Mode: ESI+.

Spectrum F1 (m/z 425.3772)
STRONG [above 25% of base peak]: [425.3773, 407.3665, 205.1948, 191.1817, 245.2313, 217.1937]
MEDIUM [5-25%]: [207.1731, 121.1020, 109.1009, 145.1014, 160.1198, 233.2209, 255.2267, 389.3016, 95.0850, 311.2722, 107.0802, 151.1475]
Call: Ion formula C30H49O+; adduct and structure open. Elutes at 492 s.

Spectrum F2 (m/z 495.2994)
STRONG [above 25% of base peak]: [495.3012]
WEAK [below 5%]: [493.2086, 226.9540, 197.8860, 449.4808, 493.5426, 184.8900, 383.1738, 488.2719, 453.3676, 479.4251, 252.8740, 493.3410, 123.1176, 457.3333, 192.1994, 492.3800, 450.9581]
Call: Ion formula C29H45NaO3P+; adduct and structure open. This ion alone may not settle the call. Elutes at 499 s.

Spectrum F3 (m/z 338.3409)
STRONG [above 25% of base peak]: [338.3404 [precursor]]
MEDIUM [5-25%]: [321.3133 [C22H41O+ (NH3 lost)], 83.0864 [C6H11+], 303.3030 [C22H39+ (H2O + NH3 lost)], 95.0865, 111.1167 [C8H15+], 128.1058, 149.1327 [C11H17+], 85.1019 [C6H13+]]
WEAK [below 5%]: [109.1200, 212.2018 [C13H26NO+], 225.0111, 87.0425, 128.0908, 149.1126, 184.8812, 258.1004, 93.0731]
Call: Likely the lipid FA 22:1 amide (C22H43NO, [M+H]+). Elutes at 500 s.

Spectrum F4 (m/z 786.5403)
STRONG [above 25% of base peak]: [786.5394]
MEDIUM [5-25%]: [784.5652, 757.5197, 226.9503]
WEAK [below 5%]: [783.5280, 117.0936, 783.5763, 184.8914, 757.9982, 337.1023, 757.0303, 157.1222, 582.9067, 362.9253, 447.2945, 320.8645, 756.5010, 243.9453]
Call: Tentative composition C46H77NO7P+. This scan alone may not settle the call. Elutes at 508 s.

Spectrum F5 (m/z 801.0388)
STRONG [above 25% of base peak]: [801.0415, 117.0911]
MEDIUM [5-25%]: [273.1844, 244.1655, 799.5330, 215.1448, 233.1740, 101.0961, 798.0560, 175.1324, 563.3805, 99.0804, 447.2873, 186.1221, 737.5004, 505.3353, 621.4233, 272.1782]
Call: By mass alone: 117.0911 C6H13O2+, 101.0961 C6H13O+, 99.0804 C6H11O+. Elutes at 527 s.

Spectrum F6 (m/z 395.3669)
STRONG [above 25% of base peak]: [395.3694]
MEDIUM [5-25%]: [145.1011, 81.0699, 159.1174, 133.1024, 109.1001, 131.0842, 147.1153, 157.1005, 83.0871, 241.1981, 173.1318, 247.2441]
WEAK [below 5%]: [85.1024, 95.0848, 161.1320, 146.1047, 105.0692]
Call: Tentative formulas, best first: C29H47+ (52% of fragment height). Under C29H47+: fragment formulas: 173.1318 C13H17+, 161.1320 C12H17+, 159.1174 C12H15+, 157.1005 C12H13+, 145.1011 C11H13+, 109.1001 C8H13+, 105.0692 C8H9+, 95.0848 C7H11+, 81.0699 C6H9+. Elutes at 500 s.

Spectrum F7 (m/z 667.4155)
STRONG [above 25% of base peak]: [599.4269, 600.4348 [C37H60O6+•], 87.0446 [C4H7O2+]]
MEDIUM [5-25%]: [621.4047, 664.4224, 646.4428, 601.4366, 90.9767, 664.9809, 646.9247, 665.5106, 81.0298, 200.1478, 311.2907, 647.4033, 115.0791, 647.4775, 177.0178 [C9H5O4+]]
Call: Tentative composition C38H60NaO8+. Elutes at 496 s.

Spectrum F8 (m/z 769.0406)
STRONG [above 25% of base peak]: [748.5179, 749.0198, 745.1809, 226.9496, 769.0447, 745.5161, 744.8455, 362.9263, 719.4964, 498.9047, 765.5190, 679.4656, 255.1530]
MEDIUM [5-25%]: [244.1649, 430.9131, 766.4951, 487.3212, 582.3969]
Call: No annotation. Elutes at 520 s.

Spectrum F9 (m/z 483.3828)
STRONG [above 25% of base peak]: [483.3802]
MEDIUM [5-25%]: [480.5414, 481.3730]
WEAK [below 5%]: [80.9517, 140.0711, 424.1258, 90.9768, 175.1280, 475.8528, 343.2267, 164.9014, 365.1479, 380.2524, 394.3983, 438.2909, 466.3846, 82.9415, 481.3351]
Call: Tentative composition C32H51O3+. This scan alone may not settle the call. Elutes at 494 s.

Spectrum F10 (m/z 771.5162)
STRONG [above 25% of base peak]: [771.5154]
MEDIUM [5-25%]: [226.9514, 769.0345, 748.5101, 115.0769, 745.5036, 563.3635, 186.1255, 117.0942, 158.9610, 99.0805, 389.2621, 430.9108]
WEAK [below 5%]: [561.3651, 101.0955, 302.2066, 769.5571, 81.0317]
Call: By mass alone: 99.0805 C6H11O+. Elutes at 518 s.

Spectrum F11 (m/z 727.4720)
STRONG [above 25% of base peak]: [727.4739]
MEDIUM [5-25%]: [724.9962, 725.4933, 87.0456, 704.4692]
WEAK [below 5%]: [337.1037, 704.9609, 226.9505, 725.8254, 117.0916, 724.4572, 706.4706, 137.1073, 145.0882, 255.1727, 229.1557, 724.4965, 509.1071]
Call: By mass alone: 137.1073 C8H13N2+, 117.0916 C6H13O2+. Elutes at 513 s.

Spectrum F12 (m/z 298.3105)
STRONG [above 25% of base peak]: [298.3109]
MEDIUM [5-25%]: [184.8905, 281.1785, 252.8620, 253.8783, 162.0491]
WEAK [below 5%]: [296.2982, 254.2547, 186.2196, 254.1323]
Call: Ion formula C19H40NO+; adduct and structure open. Elutes at 491 s.

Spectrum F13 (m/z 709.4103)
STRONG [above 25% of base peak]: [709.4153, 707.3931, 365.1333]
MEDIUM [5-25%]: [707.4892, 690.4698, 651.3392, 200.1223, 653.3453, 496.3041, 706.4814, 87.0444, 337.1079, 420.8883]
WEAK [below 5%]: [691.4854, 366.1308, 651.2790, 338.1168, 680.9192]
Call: Losses from the precursor: C4H8 to 653.3453. By mass alone: 87.0444 C4H7O2+. Elutes at 499 s.

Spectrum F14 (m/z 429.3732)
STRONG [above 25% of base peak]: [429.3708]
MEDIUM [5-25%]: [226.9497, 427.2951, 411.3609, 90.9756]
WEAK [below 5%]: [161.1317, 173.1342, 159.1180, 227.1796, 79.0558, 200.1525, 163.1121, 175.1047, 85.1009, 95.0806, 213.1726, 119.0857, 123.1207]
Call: Tentative composition C29H49O2+. Elutes at 510 s.

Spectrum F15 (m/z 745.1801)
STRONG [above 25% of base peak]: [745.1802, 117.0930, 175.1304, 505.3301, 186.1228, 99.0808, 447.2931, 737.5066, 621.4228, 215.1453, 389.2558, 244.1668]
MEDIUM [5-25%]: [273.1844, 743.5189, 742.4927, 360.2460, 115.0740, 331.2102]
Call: By mass alone: 99.0808 C6H11O+. Elutes at 505 s.

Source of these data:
Source: Homo sapiens
Acquired on: maXis
Study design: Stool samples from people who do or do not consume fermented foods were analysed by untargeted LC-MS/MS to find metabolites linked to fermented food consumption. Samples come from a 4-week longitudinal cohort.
Material: feces
Data set: Danone fermentation study
